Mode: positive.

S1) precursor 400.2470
60.0845  2 | 85.0348  2 | 88.1128  100 "C5H14N+" | 256.9712  10 | 257.9722  4 | 339.9677  4 | 400.2526  31
-> Ion C22H35NNaO4+, likely [M+Na]+ of C22H35NO4; structure open. Another ion of the same compound would help confirm this. Estimated probability 0.71. Eluted at 62 s.

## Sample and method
Source: Homo sapiens
Material: plasma
Study: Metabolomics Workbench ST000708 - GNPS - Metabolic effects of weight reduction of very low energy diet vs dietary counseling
